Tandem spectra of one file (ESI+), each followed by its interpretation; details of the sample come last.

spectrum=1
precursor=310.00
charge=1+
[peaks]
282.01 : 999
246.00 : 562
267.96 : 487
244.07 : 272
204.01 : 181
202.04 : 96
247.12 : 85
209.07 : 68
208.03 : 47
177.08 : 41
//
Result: Reads as inorganic or metal-containing ion. This scan alone may not settle the call. Estimated probability 0.78. RT 5.7 min. Energy setting: 35.

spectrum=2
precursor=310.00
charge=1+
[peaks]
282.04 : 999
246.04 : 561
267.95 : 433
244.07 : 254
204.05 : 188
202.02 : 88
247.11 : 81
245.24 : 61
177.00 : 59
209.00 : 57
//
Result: Reads as inorganic or metal-containing ion. This scan alone may not settle the call. Estimated probability 0.78. RT 5.7 min. Energy setting: 35.

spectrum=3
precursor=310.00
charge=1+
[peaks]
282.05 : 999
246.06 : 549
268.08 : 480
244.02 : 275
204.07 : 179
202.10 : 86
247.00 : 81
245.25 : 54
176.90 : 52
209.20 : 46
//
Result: Reads as inorganic or metal-containing ion. This scan alone may not settle the call. Estimated probability 0.78. RT 5.7 min. Energy setting: 35.

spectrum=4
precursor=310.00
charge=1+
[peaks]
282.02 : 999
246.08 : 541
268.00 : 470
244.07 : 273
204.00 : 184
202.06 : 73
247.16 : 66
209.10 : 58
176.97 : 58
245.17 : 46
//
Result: Reads as inorganic or metal-containing ion. This scan alone may not settle the call. Estimated probability 0.78. RT 5.8 min. Energy setting: 35.

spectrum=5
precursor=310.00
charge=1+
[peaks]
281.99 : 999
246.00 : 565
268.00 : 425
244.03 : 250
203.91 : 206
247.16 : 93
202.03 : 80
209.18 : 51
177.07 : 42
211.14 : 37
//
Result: Reads as inorganic or metal-containing ion. This scan alone may not settle the call. Estimated probability 0.78. RT 5.8 min. Energy setting: 35.

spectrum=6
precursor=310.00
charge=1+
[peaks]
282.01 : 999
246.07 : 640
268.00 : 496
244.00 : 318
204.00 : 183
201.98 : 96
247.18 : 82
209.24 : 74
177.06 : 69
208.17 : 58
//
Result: Reads as inorganic or metal-containing ion. This scan alone may not settle the call. Estimated probability 0.78. RT 5.8 min. Energy setting: 35.

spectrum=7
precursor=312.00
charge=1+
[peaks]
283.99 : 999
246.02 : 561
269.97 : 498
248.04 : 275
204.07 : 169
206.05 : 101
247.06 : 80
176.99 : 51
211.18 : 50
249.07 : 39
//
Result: Reads as inorganic or metal-containing ion. This scan alone may not settle the call. Estimated probability 0.78. RT 5.8 min. Energy setting: 35.

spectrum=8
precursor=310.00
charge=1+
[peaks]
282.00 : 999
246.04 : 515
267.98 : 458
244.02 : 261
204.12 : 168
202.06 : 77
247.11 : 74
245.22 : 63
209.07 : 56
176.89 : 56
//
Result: Reads as inorganic or metal-containing ion. This scan alone may not settle the call. Estimated probability 0.78. RT 5.8 min. Energy setting: 35.

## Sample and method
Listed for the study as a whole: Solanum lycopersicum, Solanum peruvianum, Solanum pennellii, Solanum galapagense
MS platform: LTQ-FT (Thermo Fisher Scientific)
This injection: tissue: fruit; organism: Solanum habrochaites; cultivar: LA1777
Data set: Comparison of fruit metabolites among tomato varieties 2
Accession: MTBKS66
